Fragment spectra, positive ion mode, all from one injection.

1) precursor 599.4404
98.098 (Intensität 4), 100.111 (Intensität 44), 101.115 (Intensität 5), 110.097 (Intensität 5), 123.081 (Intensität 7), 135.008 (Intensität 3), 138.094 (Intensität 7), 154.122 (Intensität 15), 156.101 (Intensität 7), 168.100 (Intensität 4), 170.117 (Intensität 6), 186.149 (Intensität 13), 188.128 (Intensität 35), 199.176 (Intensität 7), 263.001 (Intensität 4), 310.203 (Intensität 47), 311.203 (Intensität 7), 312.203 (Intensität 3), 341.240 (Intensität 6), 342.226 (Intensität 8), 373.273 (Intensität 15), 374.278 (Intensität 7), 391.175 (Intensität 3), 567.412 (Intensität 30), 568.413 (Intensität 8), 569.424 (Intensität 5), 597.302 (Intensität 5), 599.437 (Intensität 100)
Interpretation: Tentatively CCC(C)C(C(CC(=O)N1CCCC1C(OC)C(C)C(=O)O)OC)N(C)C(=O)C(NC(=O)C(C(C)C)N(C)C)C(C)C or a related isomer (C31H58N4O7, [M+H]+). Likely class: Peptidomimetics. RT = 3.5 min.
Peaks:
599.437 = precursor
569.424 = C30H57N4O6+ (CH2O lost)
567.412 = C30H55N4O6+ (CH4O lost)
373.273 = C19H37N2O5+
312.203 = C13H30NO7+
311.203 = C21H27O2+
310.203 = C17H28NO4+
188.128 = C9H18NO3+
186.149 = C10H20NO2+
170.117 = C9H16NO2+
156.101 = C8H14NO2+
154.122 = C9H16NO+
123.081 = C8H11O+
110.097 = C7H12N+
100.111 = C6H14N+
98.098 = C6H12N+
Ranked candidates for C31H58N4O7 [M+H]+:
CCC(C)C(C(CC(=O)N1CCCC1C(OC)C(C)C(=O)O)OC)N(C)C(=O)C(NC(=O)C(C(C)C)N(C)C)C(C)C 69%
CCC(C)C(C(CC(=O)N1CCCC1C(C)(COC)C(=O)O)OC)N(C)C(=O)C(NC(=O)C(C(C)C)N(C)C)C(C)C 7%
something else 24%

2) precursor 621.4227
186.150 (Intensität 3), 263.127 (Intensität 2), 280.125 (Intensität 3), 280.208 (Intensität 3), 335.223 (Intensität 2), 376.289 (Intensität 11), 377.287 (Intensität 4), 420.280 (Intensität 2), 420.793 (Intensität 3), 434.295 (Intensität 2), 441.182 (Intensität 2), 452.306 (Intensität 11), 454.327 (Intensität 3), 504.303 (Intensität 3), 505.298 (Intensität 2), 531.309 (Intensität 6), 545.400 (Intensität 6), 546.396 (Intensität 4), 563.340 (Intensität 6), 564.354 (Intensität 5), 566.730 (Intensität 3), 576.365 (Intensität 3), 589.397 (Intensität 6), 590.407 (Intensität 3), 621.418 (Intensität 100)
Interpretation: Tentatively CCC(C)C(C(CC(=O)N1CCCC1C(OC)C(C)C(=O)O)OC)N(C)C(=O)C(NC(=O)C(C(C)C)N(C)C)C(C)C or a related isomer (C31H58N4O7, [M+Na]+). This ion alone may not settle the call. RT = 3.8 min.
Peaks:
621.418 = precursor
589.397 = C30H54N4NaO6+ (CH4O lost)
576.365 = C29H51N3NaO7+ (C2H7N lost)
563.340 = C27H48N4NaO7+ (C4H10 lost)
505.298 = C24H42N4NaO6+
504.303 = C25H43N3NaO6+
420.280 = C21H39N3NaO4+
376.289 = C23H38NO3+
280.208 = C20H26N+
280.125 = C11H19N3NaO4+
186.150 = C10H20NO2+

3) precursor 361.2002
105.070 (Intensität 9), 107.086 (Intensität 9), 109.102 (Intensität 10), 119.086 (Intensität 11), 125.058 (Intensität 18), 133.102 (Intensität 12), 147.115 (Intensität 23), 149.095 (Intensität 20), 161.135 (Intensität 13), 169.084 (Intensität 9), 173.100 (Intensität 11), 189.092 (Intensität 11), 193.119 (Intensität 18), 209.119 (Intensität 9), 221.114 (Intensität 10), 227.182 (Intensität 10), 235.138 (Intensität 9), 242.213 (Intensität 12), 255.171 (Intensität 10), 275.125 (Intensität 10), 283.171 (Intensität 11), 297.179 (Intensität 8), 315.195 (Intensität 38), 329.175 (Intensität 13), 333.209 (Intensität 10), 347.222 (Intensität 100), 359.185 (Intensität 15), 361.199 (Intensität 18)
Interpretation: Best ion formula, uncertain: C21H29O5+. RT = 4.0 min

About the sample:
Organism: Cyanobacteria
Acquired on: maXis
Preparation in this study: Crude extracts of field-collected cyanobacteria analysed by LC-MS/MS on a Bruker maXis instrument.
Material: field-collected marine cyanobacteria crude extract
Method: maXis LC-MS/MS
Project: Marine Cyanobacteria of Panamanian and Red Sea Origin
